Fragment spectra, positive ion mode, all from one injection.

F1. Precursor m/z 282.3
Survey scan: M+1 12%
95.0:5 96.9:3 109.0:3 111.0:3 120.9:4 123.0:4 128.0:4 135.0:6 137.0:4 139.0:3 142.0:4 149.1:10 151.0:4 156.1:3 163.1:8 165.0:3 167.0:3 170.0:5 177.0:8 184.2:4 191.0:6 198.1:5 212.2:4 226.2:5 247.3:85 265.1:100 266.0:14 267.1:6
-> Best ion formula, uncertain: C18H36NO+. The call may need more than this one scan. Retention time: 99.3 min. CE 35.

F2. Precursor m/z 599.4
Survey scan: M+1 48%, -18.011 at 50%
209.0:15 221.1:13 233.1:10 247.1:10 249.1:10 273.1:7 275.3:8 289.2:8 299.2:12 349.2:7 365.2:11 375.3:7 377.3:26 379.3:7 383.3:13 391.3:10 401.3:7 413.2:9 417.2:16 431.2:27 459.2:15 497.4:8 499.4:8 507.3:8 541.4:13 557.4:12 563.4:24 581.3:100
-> Best ion formula, uncertain: C40H55O4+. The call may need more than this one scan. Retention time: 99.4 min. CE 35.

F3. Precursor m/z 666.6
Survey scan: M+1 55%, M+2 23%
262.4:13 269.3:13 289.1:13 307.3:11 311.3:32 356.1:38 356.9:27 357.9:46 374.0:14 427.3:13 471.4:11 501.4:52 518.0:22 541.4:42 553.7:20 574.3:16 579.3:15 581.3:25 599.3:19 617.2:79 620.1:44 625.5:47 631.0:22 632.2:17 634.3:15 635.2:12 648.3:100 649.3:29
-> Best ion formula, uncertain: C41H80NO5+. The call may need more than this one scan. Retention time: 99.6 min. CE 35.

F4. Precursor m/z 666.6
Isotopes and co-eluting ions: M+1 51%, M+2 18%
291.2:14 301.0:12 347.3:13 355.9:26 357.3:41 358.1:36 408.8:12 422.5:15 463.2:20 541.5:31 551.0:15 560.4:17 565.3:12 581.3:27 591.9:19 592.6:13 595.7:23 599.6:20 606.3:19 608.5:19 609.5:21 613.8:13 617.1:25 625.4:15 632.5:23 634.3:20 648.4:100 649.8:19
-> Best ion formula, uncertain: C41H80NO5+. The call may need more than this one scan. Retention time: 99.6 min. CE 35.

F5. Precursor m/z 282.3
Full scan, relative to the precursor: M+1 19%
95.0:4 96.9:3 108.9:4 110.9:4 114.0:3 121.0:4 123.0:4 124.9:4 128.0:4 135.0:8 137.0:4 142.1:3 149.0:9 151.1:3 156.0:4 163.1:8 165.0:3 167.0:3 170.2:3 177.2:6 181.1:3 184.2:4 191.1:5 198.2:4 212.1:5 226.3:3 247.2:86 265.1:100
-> Best ion formula, uncertain: C18H36NO+. The call may need more than this one scan. Retention time: 99.8 min. CE 35.

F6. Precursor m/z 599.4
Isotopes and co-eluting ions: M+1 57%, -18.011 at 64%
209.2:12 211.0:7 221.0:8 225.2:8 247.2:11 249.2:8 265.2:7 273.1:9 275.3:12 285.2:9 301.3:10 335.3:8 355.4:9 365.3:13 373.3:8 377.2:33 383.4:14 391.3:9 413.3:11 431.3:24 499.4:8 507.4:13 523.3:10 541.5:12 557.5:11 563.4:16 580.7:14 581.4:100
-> Best ion formula, uncertain: C40H55O4+. The call may need more than this one scan. Retention time: 99.9 min. CE 35.

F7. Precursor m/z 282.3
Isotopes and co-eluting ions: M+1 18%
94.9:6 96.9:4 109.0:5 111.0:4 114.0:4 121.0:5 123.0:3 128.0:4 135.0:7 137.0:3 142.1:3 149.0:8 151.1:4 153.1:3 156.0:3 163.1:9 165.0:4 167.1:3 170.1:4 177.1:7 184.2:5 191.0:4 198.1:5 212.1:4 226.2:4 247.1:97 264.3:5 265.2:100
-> Best ion formula, uncertain: C18H36NO+. The call may need more than this one scan. Retention time: 99.9 min. CE 35.

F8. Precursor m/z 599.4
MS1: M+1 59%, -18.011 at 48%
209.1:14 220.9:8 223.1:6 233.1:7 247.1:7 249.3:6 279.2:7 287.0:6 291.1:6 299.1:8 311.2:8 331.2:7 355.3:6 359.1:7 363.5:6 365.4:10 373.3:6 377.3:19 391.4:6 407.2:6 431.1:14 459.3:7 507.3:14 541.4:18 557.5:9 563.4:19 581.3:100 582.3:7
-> Best ion formula, uncertain: C40H55O4+. The call may need more than this one scan. Retention time: 99.9 min. CE 35.

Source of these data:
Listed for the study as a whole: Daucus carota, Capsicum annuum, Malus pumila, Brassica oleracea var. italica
Instrument: LTQ-FT (Thermo Fisher Scientific)
Run details: organism: Spinacia oleracea; tissue: shoot; isolate: KDRI2022_SE62_KP013
Study: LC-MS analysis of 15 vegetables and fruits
